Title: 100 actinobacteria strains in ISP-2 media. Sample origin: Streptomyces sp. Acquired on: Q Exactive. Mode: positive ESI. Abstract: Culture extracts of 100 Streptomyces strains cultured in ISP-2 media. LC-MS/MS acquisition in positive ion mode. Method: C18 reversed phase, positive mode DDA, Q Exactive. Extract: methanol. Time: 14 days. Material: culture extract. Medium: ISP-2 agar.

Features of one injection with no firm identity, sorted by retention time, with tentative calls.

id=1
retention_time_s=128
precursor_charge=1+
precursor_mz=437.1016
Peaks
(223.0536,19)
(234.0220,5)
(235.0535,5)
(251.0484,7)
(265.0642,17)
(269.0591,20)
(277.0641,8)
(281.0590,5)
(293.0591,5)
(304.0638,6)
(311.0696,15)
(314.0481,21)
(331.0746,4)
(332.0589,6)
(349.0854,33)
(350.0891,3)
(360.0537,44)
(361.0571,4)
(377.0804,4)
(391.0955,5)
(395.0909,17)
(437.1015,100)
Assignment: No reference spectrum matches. Formula candidates: C19H21N2O8S+ 0.71; C13H22N2NaO13+ 0.13. The first would be C19H20N2O8S as [M+H]+. Under C19H21N2O8S+: peaks explained: 395.0909 C17H19N2O7S+, 391.0955 C18H19N2O6S+, 377.0804 C17H17N2O6S+, 360.0537 C17H14NO6S+, 349.0854 C16H17N2O5S+, 332.0589 C16H14NO5S+, 331.0746 C16H15N2O4S+, 314.0481 C16H12NO4S+, 311.0696 C13H15N2O5S+, 304.0638 C15H14NO4S+, 293.0591 C13H13N2O4S+, 281.0590 C12H13N2O4S+, 277.0641 C13H13N2O3S+, 269.0591 C11H13N2O4S+, 265.0642 C12H13N2O3S+, 251.0484 C11H11N2O3S+, 234.0220 C11H8NO3S+. Mass differences fit C2H2O to 395.0909, CH2O2 to 391.0955, C8H13NO5 to 234.0220.

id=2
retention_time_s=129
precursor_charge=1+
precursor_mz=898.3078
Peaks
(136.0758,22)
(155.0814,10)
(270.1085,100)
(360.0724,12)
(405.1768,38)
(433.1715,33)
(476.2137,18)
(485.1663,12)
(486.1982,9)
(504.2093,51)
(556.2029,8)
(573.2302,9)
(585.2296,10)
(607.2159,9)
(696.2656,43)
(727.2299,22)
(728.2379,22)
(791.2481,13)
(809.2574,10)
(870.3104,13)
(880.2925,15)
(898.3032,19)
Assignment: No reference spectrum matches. No formula scored well. Mass differences fit CO to 870.3104. Fragments with one fitting formula: 136.0758 C8H10NO+.

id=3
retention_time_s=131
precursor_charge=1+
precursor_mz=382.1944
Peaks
(116.0706,2) = C5H10NO2+
(130.0976,2) = C5H12N3O+
(140.0682,7) = C5H11NNaO2+
(142.0863,8) = C7H12NO2+
(165.0999,4) = C7H14N2NaO+
(214.1184,2) = C9H16N3O3+
(222.0762,3)
(239.1023,2) = C11H15N2O4+
(240.0843,8) = C9H15NNaO5+
(256.1292,36) = C11H18N3O4+
(257.1329,3)
(268.1290,5) = C12H18N3O4+
(348.1078,2)
(365.1347,2)
(382.1949,100) = C16H29N3NaO6+ precursor
Assignment: Ion formula probably C16H29N3NaO6+.

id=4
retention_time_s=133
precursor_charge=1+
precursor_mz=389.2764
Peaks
(102.0914,7) = C5H12NO+
(119.1179,5) = C5H15N2O+
(129.1023,6) = C6H13N2O+
(133.0860,9)
(165.1023,13) = C9H13N2O+
(172.1332,7) = C9H18NO2+
(183.1129,6) = C9H15N2O2+
(201.1234,91) = C9H17N2O3+
(202.1272,6)
(215.0814,4)
(243.1340,9) = C11H19N2O4+
(271.1653,100) = C13H23N2O4+
(272.1690,7)
(389.2758,56) = C18H37N4O5+ precursor
Assignment: C18H37N4O5+; most likely C18H36N4O5 as [M+H]+. No structure assigned. Likely class: Fatty Acyls.
Ranked candidates for C18H36N4O5 [M+H]+: CCCC(=O)N(O)CCCCCNC(=O)CCC(=O)N(O)CCCCCN, p=52%; none of these, p=48%

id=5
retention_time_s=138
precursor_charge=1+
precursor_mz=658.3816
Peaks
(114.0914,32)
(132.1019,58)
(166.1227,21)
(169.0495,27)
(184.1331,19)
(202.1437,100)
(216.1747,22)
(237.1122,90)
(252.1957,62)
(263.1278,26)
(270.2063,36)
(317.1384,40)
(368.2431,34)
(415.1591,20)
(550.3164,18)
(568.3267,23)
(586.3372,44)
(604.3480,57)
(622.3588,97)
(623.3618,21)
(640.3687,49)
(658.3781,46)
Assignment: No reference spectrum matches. Formula candidates: C33H56NO12+ 0.58. Under C33H56NO12+: fragments: 640.3687 C33H54NO11+, 622.3588 C33H52NO10+, 604.3480 C33H50NO9+, 586.3372 C33H48NO8+, 568.3267 C33H46NO7+, 415.1591 C19H27O10+, 368.2431 C20H34NO5+, 317.1384 C18H21O5+, 270.2063 C15H28NO3+, 263.1278 C15H19O4+, 252.1957 C15H26NO2+, 237.1122 C13H17O4+, 216.1747 C15H22N+, 202.1437 C10H20NO3+, 184.1331 C10H18NO2+, 169.0495 C8H9O4+, 166.1227 C10H16NO+, 132.1019 C6H14NO2+, 114.0914 C6H12NO+. Mass differences fit 2 H2O to 622.3588, 3 H2O to 604.3480.

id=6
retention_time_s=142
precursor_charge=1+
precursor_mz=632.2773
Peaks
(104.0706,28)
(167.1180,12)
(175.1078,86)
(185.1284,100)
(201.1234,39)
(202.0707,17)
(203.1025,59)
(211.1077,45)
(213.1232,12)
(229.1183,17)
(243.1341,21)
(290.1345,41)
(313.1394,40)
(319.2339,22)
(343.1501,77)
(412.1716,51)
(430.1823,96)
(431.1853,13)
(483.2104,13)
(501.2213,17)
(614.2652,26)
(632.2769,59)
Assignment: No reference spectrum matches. No formula scored well. Mass differences fit H2O to 614.2652. Fragments with one fitting formula: 167.1180 C9H15N2O+, 104.0706 C4H10NO2+.

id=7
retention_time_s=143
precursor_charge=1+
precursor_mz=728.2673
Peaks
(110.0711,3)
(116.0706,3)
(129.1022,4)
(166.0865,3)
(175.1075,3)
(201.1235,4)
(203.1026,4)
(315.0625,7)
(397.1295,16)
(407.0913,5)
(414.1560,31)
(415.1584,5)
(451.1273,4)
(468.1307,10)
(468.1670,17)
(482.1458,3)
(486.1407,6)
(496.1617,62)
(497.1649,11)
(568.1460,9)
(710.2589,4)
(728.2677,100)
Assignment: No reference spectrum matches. No formula scored well. Fragments with one fitting formula: 129.1022 C6H13N2O+, 116.0706 C5H10NO2+.

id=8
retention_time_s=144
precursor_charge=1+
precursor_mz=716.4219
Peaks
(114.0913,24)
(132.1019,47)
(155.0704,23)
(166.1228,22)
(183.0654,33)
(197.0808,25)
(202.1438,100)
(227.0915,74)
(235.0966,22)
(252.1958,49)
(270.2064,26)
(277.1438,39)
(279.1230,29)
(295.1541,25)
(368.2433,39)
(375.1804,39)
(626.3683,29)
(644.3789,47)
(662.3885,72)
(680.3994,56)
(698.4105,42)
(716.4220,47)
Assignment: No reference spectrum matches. Formula candidates: C36H62NO13+ 0.79. Under C36H62NO13+: fragments: 698.4105 C36H60NO12+, 680.3994 C36H58NO11+, 662.3885 C36H56NO10+, 644.3789 C36H54NO9+, 626.3683 C36H52NO8+, 375.1804 C21H27O6+, 368.2433 C20H34NO5+, 295.1541 C16H23O5+, 279.1230 C15H19O5+, 277.1438 C16H21O4+, 270.2064 C15H28NO3+, 252.1958 C15H26NO2+, 235.0966 C13H15O4+, 227.0915 C11H15O5+, 202.1438 C10H20NO3+, 197.0808 C10H13O4+, 183.0654 C9H11O4+, 166.1228 C10H16NO+, 155.0704 C8H11O3+, 132.1019 C6H14NO2+, 114.0913 C6H12NO+. Mass differences fit H2O to 698.4105, 2 H2O to 680.3994, 3 H2O to 662.3885.
